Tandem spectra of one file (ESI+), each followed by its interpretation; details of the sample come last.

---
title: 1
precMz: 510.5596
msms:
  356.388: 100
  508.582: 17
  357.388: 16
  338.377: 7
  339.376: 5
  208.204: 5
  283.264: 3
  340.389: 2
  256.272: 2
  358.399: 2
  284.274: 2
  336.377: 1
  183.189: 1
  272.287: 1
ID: Best ion formula, uncertain: C34H72NO+. This scan alone may not settle the call. (p = 0.71). RT 620 s.
Peaks: 356.388: C23H50NO+ (loss of C11H22); 338.377: C23H48N+ (loss of C11H24O)

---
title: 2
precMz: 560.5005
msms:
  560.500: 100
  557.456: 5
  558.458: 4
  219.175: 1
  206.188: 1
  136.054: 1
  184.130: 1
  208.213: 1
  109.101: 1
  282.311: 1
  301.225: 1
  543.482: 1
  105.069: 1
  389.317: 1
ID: Ion formula C34H67NNaO3+; adduct and structure open. Another ion of the same compound would help confirm this. RT 592 s.

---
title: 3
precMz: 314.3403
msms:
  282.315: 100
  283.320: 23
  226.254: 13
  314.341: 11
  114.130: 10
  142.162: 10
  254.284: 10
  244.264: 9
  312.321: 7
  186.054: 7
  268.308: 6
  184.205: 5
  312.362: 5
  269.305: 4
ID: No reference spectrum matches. Tentative formulas, best first: C20H44NO+ (34% of fragment height). Mass differences fit CH4O to 282.315. RT 584 s.

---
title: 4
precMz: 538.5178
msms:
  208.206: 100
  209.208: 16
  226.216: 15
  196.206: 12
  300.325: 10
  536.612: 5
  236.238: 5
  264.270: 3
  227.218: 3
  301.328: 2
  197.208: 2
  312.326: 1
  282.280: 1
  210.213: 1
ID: A weak lead: Cer 34:1;O2, C34H67NO3, [M+H]+. (p = 0.68). RT 591 s.
Peaks: 300.325: C19H42NO+; 236.238: C16H30N+; 226.216: C14H28NO+; 208.206: C14H26N+; 196.206: C13H26N+

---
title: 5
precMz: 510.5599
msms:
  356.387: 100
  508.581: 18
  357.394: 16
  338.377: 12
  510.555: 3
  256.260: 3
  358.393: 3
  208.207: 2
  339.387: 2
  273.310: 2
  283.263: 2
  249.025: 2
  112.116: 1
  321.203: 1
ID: Ion formula C34H72NO+; adduct and structure open. This scan alone may not settle the call. (p = 0.93). RT 627 s.
Peaks: 356.387: C23H50NO+ (loss of C11H22); 338.377: C23H48N+ (loss of C11H24O)

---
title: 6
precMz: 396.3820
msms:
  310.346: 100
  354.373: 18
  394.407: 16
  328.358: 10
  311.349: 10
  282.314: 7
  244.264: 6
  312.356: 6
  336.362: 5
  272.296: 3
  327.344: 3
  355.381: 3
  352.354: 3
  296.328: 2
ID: Best ion formula, uncertain: C25H50NO2+. (p = 0.64). RT 580 s.
Peaks: 354.373: C23H48NO+ (loss of C2H2O); 336.362: C23H46N+ (loss of C2H4O2); 328.358: C21H46NO+ (loss of C4H4O); 310.346: C21H44N+ (loss of C4H6O2); 244.264: C15H34NO+ (loss of C10H16O)

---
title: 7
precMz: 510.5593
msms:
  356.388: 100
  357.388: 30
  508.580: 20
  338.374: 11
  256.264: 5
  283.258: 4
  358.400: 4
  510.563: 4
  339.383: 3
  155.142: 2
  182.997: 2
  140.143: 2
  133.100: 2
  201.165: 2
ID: Best ion formula, uncertain: C34H72NO+. This scan alone may not settle the call. (p = 0.71). RT 622 s.
Peaks: 510.563: precursor; 356.388: C23H50NO+ (loss of C11H22); 256.264: C16H34NO+

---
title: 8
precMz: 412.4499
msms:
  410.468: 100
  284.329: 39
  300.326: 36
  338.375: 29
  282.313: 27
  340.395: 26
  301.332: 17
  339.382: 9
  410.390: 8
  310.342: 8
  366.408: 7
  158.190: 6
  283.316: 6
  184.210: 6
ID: Best ion formula, uncertain: C27H58NO+. This scan alone may not settle the call. RT 626 s.

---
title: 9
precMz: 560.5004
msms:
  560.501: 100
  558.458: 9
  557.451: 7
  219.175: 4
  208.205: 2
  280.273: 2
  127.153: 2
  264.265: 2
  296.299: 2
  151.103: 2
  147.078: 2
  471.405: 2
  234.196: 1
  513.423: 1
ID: Ion formula C34H67NNaO3+; adduct and structure open. Another ion of the same compound would help confirm this. RT 594 s.

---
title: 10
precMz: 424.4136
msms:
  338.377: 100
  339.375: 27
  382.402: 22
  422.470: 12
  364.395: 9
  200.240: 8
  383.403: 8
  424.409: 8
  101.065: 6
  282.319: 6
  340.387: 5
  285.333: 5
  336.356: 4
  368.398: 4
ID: Best ion formula, uncertain: C27H54NO2+. This scan alone may not settle the call. (p = 0.70). RT 617 s.
Peaks: 382.402: C25H52NO+ (loss of C2H2O); 364.395: C25H50N+ (loss of C2H4O2); 338.377: C23H48N+ (loss of C4H6O2)

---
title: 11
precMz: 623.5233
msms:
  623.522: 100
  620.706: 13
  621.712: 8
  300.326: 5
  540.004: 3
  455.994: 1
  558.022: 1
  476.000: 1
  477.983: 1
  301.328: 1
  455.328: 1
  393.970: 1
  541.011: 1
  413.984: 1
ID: Likely inorganic or metal-containing ion. (p = 0.80). RT 626 s.

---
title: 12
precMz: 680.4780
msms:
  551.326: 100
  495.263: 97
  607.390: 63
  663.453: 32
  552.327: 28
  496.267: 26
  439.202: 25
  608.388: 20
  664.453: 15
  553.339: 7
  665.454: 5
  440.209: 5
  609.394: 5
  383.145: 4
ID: Likely Tris(2,4-di-tert-butylphenyl)phosphate, CC(C)(C)c1ccc(OP(=O)(Oc2ccc(C(C)(C)C)cc2C(C)(C)C)Oc2ccc(C(C)(C)C)cc2C(C)(C)C)c(C(C)(C)C)c1 (C42H63O4P, [M+NH4]+). Class: Organic phosphoric acids and derivatives. (p = 0.80). RT 615 s.
Peaks: 663.453: C42H64O4P+ (loss of NH3); 608.388: C37H55NO4P+ (loss of C5H12); 607.390: C38H56O4P+ (loss of C4H11N); 551.326: C34H48O4P+ (loss of C8H19N); 495.263: C30H40O4P+ (loss of C12H27N); 439.202: C26H32O4P+
Chance of each structure for C42H63O4P [M+NH4]+: Tris(2,4-di-tert-butylphenyl)phosphate, CC(C)(C)c1ccc(OP(=O)(Oc2ccc(C(C)(C)C)cc2C(C)(C)C)Oc2ccc(C(C)(C)C)cc2C(C)(C)C)c(C(C)(C)C)c1 (0.80); none of these (0.20)

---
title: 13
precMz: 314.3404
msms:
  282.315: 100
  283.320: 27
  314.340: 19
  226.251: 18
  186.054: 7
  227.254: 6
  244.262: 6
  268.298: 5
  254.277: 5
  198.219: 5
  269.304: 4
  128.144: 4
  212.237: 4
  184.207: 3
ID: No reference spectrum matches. Tentative formulas, best first: C20H44NO+ (27% of fragment height). Mass differences fit CH4O to 282.315. RT 585 s.

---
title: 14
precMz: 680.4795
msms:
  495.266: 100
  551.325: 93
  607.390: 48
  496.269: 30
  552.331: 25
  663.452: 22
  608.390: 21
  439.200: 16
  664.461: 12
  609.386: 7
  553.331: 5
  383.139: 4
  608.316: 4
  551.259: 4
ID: Best ion formula, uncertain: C42H67NO4P+. Class: Organic phosphoric acids and derivatives. (p = 0.86). RT 613 s.
Peaks: 664.461: C42H65O4P+•; 663.452: C42H64O4P+ (loss of NH3); 608.390: C37H55NO4P+ (loss of C5H12); 607.390: C38H56O4P+ (loss of C4H11N); 495.266: C30H40O4P+ (loss of C12H27N); 383.139: C22H24O4P+

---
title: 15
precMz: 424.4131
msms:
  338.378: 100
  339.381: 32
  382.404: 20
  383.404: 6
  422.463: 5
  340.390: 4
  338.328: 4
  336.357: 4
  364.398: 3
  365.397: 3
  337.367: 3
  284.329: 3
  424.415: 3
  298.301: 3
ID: Best ion formula, uncertain: C27H54NO2+. This scan alone may not settle the call. (p = 0.68). RT 618 s.
Peaks: 424.415: precursor; 382.404: C25H52NO+ (loss of C2H2O); 338.378: C23H48N+ (loss of C4H6O2)

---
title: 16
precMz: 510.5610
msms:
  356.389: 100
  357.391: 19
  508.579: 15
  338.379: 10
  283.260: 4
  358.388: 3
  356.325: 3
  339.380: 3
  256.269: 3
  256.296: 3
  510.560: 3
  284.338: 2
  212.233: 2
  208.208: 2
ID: Ion formula C34H72NO+; adduct and structure open. This scan alone may not settle the call. (p = 0.92). RT 628 s.
Peaks: 510.560: precursor; 356.389: C23H50NO+ (loss of C11H22); 338.379: C23H48N+ (loss of C11H24O)

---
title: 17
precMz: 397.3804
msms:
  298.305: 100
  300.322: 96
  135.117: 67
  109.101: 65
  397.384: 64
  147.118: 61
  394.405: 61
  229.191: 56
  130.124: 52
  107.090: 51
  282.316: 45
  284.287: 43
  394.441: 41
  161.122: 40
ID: Ion formula C29H49+; adduct and structure open. This scan alone may not settle the call. RT 607 s.

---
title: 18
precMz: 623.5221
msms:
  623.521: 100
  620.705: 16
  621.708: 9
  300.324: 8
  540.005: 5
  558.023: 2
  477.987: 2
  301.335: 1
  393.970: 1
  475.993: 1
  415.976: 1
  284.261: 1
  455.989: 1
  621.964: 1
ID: Likely inorganic or metal-containing ion. This scan alone may not settle the call. (p = 0.78). RT 625 s.

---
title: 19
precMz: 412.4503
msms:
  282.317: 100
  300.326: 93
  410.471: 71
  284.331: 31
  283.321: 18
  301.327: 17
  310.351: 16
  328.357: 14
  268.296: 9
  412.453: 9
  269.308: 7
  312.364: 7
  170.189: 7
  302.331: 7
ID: Best ion formula, uncertain: C27H58NO+. (p = 0.74). RT 600 s.
Peaks: 412.453: precursor; 328.357: C21H46NO+ (loss of C6H12); 312.364: C21H46N+ (loss of C6H12O); 300.326: C19H42NO+ (loss of C8H16); 284.331: C19H42N+ (loss of C8H16O); 282.317: C19H40N+ (loss of C8H18O)

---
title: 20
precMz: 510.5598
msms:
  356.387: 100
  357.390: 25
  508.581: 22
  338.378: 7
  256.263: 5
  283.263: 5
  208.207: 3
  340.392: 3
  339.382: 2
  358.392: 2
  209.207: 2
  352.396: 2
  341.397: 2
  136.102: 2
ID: Ion formula C34H72NO+; adduct and structure open. This scan alone may not settle the call. (p = 0.94). RT 631 s.
Peaks: 356.387: C23H50NO+ (loss of C11H22); 338.378: C23H48N+ (loss of C11H24O); 256.263: C16H34NO+

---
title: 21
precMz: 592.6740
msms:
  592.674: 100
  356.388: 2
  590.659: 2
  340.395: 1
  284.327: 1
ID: Best ion formula, uncertain: C41H86N+. RT 630 s.

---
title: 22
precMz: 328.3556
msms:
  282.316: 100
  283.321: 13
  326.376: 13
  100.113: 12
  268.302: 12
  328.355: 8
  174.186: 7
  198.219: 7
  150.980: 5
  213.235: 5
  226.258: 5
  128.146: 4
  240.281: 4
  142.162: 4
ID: C21H46NO+; most likely C21H45NO as [M+H]+. No structure assigned. This scan alone may not settle the call. (p = 0.84). RT 601 s.
Peaks: 328.355: precursor; 282.316: C19H40N+ (loss of C2H6O); 174.186: C10H24NO+ (loss of C11H22); 100.113: C6H14N+

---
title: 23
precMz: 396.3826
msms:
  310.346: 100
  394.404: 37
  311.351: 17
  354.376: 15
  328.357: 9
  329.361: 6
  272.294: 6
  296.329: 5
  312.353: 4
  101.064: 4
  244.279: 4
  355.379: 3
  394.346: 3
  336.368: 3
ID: Best ion formula, uncertain: C25H50NO2+. This scan alone may not settle the call. (p = 0.86). RT 582 s.
Peaks: 328.357: C21H46NO+ (loss of C4H4O); 310.346: C21H44N+ (loss of C4H6O2); 272.294: C17H38NO+ (loss of C8H12O)

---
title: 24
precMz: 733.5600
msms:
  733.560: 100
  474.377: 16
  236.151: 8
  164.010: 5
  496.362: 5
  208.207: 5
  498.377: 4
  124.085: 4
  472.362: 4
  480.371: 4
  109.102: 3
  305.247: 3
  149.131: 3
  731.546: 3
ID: Best ion formula, uncertain: C42H78NaO8+. Another ion of the same compound would help confirm this. RT 573 s.

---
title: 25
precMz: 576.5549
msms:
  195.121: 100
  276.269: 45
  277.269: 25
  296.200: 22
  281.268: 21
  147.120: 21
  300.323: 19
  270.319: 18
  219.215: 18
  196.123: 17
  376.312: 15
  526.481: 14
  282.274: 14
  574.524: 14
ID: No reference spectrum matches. Formula: undetermined. RT 578 s.

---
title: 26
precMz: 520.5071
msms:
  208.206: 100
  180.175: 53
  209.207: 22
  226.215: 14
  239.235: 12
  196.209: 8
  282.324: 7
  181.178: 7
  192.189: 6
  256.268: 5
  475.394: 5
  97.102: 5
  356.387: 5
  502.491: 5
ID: Best ion formula, uncertain: C34H66NO2+. (p = 0.67). RT 594 s.
Peaks: 356.387: C23H50NO+ (loss of C11H16O); 226.215: C14H28NO+; 208.206: C14H26N+; 180.175: C12H22N+

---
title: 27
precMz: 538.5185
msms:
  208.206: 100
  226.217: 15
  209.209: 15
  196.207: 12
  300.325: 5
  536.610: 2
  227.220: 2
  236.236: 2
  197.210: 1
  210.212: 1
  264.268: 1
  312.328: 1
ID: A weak lead: Cer 34:1;O2, C34H67NO3, [M+H]+. (p = 0.69). RT 592 s.
Peaks: 300.325: C19H42NO+; 226.217: C14H28NO+; 208.206: C14H26N+; 196.207: C13H26N+

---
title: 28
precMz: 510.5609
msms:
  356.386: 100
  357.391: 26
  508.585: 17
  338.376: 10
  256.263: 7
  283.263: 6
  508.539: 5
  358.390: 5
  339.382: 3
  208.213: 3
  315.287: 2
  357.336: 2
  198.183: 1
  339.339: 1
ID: Ion formula C34H72NO+; adduct and structure open. This scan alone may not settle the call. RT 624 s.

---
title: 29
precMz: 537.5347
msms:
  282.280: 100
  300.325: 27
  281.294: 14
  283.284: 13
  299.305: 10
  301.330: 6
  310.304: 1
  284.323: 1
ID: Tentatively N-[2-(hexadecanoylamino)ethyl]hexadecanamide, CCCCCCCCCCCCCCCC(=O)NCCNC(=O)CCCCCCCCCCCCCCC or a related isomer (C34H68N2O2, [M+H]+). Class: Fatty Acyls. (p = 0.66). RT 625 s.
Peaks: 300.325: C19H42NO+; 299.305: C18H39N2O+; 282.280: C18H36NO+; 281.294: C18H37N2+
Chance of each structure for C34H68N2O2 [M+H]+: N-[2-(hexadecanoylamino)ethyl]hexadecanamide, CCCCCCCCCCCCCCCC(=O)NCCNC(=O)CCCCCCCCCCCCCCC (0.66); none of these (0.34)

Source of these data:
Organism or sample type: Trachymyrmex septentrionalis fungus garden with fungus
Instrument: maXis
Sample metadata: extract: dichloromethane-methanol 2:1; strain: JKS1884; material: fungus garden; method: C18 reverse phase, ESI positive, maXis Q-TOF
Dataset: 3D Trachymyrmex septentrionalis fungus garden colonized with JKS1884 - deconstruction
